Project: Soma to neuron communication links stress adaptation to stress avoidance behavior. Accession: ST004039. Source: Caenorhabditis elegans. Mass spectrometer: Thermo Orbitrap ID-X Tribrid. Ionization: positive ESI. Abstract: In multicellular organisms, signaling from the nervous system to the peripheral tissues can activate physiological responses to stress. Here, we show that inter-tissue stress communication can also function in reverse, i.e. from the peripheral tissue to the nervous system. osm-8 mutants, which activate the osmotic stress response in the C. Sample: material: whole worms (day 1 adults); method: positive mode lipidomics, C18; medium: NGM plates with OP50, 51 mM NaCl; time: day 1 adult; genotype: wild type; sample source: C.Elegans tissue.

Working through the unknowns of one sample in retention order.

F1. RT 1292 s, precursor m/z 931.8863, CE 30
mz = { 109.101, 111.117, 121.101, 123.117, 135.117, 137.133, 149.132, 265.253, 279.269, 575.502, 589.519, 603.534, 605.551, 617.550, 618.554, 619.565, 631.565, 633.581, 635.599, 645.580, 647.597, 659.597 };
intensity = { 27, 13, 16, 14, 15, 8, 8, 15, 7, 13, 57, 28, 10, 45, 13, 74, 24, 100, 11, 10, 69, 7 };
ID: Small ions: 149.132 C11H17+, 137.133 C10H17+, 135.117 C10H15+, 123.117 C9H15+, 121.101 C9H13+, 111.117 C8H15+, 109.101 C8H13+. No confident formula. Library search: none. The spectrum may be mixed.

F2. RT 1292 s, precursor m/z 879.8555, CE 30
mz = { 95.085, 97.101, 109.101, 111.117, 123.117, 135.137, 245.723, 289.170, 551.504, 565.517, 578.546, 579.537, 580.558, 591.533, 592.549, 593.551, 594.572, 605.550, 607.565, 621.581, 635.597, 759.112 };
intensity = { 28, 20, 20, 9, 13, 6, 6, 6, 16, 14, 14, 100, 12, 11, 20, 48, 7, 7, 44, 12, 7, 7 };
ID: Best ion formula, uncertain: C56H112NO5+. Likely class: Glycerolipids. The selected precursor is its M+1 isotope peak. (p = 0.87) The spectrum may be mixed.

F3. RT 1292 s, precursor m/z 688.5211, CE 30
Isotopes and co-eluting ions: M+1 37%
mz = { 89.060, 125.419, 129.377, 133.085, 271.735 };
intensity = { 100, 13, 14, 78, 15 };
label = ["C4H9O2+", "", "", "C6H13O3+", ""]
ID: Best ion formula, uncertain: C34H74NO12+. (p = 0.62).
Ranked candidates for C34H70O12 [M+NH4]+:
- 15% CCCCCCCCCCCCOCCOCCOCCOCCOCCOCCOCCOCCOCCOCCOCCO
- 85% none of these

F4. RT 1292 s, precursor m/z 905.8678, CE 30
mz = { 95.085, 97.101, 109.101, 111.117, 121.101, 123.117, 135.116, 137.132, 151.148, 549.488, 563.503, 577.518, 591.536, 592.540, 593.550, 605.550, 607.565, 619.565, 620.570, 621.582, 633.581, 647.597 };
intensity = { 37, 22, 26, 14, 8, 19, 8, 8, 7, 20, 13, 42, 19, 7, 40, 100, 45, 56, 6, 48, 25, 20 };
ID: Small ions: 151.148 C11H19+, 137.132 C10H17+, 135.116 C10H15+, 123.117 C9H15+, 121.101 C9H13+, 111.117 C8H15+, 109.101 C8H13+, 97.101 C7H13+, 95.085 C7H11+. No confident formula. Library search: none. The spectrum may be mixed.

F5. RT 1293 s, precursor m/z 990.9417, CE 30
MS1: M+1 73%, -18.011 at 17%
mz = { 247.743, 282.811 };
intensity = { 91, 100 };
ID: Best ion formula, uncertain: C63H124NO6+. A better scan would help confirm this. Much of the strong signal is not assigned to this ion.

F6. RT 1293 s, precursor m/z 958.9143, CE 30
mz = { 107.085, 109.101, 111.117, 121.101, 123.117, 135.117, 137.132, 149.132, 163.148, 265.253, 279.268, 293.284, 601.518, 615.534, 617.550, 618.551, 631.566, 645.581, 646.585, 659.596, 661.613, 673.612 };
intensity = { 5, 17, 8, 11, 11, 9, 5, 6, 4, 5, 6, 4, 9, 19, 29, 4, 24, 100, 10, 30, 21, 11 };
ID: Small ions: 149.132 C11H17+, 135.117 C10H15+, 123.117 C9H15+, 121.101 C9H13+, 111.117 C8H15+, 109.101 C8H13+. No confident formula. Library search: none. The spectrum may be mixed.

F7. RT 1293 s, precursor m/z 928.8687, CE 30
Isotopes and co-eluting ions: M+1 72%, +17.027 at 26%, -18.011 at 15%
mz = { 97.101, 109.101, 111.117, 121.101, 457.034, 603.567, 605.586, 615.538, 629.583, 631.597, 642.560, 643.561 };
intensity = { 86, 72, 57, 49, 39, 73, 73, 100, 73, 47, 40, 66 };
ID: Best ion formula, uncertain: C60H114NO5+.

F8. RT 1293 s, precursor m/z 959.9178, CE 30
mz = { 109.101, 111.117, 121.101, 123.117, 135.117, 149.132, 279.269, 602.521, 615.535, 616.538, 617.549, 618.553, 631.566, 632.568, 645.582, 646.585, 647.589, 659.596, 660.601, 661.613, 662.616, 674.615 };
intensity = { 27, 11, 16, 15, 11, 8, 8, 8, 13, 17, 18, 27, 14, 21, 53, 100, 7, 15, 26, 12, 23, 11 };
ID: Small ions: 149.132 C11H17+, 135.117 C10H15+, 123.117 C9H15+, 121.101 C9H13+, 111.117 C8H15+, 109.101 C8H13+. No confident formula. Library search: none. The spectrum may be mixed.

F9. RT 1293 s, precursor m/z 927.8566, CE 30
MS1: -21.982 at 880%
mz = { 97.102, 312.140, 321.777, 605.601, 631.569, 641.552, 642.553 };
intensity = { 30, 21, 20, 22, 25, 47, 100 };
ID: Best ion formula, uncertain: C60H112NO5+. The selected precursor is its M+1 isotope peak.

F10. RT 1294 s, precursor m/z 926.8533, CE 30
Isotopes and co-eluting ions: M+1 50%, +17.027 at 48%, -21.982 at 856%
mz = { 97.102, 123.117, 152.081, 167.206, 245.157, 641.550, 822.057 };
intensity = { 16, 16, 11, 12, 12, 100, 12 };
label = ["C7H13+", "C9H15+", "", "", "", "C42H73O4+", ""]
ID: Best ion formula, uncertain: C60H112NO5+.

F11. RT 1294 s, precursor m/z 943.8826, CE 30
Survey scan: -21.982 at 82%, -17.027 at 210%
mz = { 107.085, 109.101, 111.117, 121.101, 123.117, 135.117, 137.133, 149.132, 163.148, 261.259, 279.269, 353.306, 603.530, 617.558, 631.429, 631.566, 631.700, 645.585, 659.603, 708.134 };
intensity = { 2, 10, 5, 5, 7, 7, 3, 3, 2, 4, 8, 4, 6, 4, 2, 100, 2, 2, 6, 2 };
label = ["", "C8H13+", "C8H15+", "C9H13+", "C9H15+", "C10H15+", "", "", "", "", "", "", "", "", "", "C41H75O4+", "", "", "", ""]
ID: Best ion formula, uncertain: C60H115N2O5+. This ion alone may not settle the call. (p = 0.66)

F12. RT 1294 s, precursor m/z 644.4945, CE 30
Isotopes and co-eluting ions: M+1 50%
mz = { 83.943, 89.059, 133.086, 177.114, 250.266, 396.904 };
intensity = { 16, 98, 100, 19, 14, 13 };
label = ["", "C4H9O2+", "C6H13O3+", "C11H15NO+•", "", ""]
ID: Ion C32H70NO11+, likely [M+NH4]+ of C32H66O11; structure open. Likely class: Organooxygen compounds. (p = 0.86).
Ranked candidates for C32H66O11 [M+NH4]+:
- 37% CCCCCCCCCCCCOCCOCCOCCOCCOCCOCCOCCOCCOCCOCCO
- 6% CC(C)CC(C)CC(CC(C)C)OCCOCCOCCOCCOCCOCCOCCOCCOCCOCCO
- 4% CCCCCCCCCCC(C)OCCOCCOCCOCCOCCOCCOCCOCCOCCOCCO (in silico)
- 53% none of these

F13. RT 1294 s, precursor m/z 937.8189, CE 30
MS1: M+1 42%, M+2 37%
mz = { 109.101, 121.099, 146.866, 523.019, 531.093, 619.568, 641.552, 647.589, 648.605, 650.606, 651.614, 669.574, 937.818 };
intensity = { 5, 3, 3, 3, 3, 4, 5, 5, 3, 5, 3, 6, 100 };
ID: Ion formula C59H110NaO6+; adduct and structure open. This ion alone may not settle the call.

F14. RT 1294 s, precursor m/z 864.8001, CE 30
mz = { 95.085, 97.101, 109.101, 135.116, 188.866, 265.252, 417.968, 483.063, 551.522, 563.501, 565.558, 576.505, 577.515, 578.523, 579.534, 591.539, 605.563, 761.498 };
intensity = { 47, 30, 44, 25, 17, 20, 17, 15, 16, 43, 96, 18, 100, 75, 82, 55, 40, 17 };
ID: Ion formula C54H106NO6+; adduct and structure open. The spectrum may be mixed.

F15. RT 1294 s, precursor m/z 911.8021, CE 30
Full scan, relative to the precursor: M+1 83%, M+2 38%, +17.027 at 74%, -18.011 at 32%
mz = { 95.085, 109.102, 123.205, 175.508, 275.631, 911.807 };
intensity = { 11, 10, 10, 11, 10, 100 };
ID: Best ion formula, uncertain: C57H108NaO6+. This ion alone may not settle the call.

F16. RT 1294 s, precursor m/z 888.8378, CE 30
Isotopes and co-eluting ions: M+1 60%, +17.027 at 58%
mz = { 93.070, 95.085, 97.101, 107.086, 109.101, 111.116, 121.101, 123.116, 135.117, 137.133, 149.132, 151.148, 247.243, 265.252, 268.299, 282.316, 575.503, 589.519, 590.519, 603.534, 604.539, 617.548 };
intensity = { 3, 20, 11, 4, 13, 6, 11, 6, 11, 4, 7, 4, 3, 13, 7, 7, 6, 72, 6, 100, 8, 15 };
label = ["", "C7H11+", "C7H13+", "", "C8H13+", "C8H15+", "C9H13+", "C9H15+", "C10H15+", "C10H17+", "C11H17+", "", "", "C18H33O+", "C18H38N+", "", "C37H67O4+", "C38H69O4+", "", "C39H71O4+", "", "C40H73O4+"]
ID: Best ion formula, uncertain: C57H110NO5+.

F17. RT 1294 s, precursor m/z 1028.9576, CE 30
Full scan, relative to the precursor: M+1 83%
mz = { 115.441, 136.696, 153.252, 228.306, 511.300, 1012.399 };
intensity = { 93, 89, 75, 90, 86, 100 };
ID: Best ion formula, uncertain: C66H126NO6+. A better scan would help confirm this. Much of the strong signal is not assigned to this ion.

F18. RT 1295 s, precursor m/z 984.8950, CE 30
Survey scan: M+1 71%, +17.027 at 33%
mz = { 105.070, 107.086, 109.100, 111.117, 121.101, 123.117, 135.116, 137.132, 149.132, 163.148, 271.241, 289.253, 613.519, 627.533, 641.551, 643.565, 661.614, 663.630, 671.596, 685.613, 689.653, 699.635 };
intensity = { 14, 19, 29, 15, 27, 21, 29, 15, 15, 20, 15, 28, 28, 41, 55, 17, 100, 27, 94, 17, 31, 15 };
label = ["C8H9+", "C8H11+", "C8H13+", "C8H15+", "C9H13+", "C9H15+", "C10H15+", "C10H17+", "C11H17+", "C12H19+", "C20H31+", "", "C40H69O4+", "C41H71O4+", "", "C42H75O4+", "", "C46H81NO+•", "C44H79O4+", "C45H81O4+", "", ""]
ID: Ion formula C63H118NO6+; adduct and structure open. Likely class: Glycerolipids. (p = 0.99)

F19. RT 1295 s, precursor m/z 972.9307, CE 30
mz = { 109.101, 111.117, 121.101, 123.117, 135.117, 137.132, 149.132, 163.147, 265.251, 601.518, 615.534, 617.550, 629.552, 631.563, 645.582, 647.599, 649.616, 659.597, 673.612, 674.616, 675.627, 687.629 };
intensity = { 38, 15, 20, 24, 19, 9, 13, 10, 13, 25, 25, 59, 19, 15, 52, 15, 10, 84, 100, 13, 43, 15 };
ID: Small ions: 163.147 C12H19+, 149.132 C11H17+, 137.132 C10H17+, 135.117 C10H15+, 123.117 C9H15+, 121.101 C9H13+, 111.117 C8H15+, 109.101 C8H13+. No confident formula. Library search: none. The spectrum may be mixed.

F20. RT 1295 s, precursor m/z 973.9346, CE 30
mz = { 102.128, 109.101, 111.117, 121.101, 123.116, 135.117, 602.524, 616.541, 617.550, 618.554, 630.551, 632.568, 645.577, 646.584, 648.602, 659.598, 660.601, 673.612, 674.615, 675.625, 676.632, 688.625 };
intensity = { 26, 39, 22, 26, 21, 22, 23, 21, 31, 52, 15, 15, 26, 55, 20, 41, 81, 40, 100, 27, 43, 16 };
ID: Small ions: 135.117 C10H15+, 123.116 C9H15+, 121.101 C9H13+, 111.117 C8H15+, 109.101 C8H13+, 102.128 C6H16N+. No confident formula. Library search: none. The spectrum may be mixed.

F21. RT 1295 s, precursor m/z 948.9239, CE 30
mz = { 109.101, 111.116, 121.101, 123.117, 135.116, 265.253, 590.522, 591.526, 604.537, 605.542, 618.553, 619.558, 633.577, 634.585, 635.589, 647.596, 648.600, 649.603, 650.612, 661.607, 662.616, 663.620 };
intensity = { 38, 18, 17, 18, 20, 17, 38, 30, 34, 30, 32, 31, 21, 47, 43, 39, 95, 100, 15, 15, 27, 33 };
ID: Small ions: 135.116 C10H15+, 123.117 C9H15+, 121.101 C9H13+, 111.116 C8H15+, 109.101 C8H13+. No confident formula. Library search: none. The spectrum may be mixed.

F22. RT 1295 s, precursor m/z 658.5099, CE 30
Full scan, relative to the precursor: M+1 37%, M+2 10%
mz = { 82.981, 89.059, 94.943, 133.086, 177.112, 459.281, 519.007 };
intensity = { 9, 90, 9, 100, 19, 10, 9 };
label = ["", "C4H9O2+", "", "C6H13O3+", "C8H17O4+", "", ""]
ID: Ion C33H72NO11+, likely [M+NH4]+ of C33H68O11; structure open. Likely class: Organooxygen compounds. (p = 0.77).
Ranked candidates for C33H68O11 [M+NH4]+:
- 23% C13-Alcohol-10-ethoxylate, CCCCCCCCCCCCCOCCOCCOCCOCCOCCOCCOCCOCCOCCOCCO
- 20% CCCCCCCCCCCC(C)OCCOCCOCCOCCOCCOCCOCCOCCOCCOCCO
- 5% CC(C)CCCCCCCCCCOCCOCCOCCOCCOCCOCCOCCOCCOCCOCCO
- 52% none of these
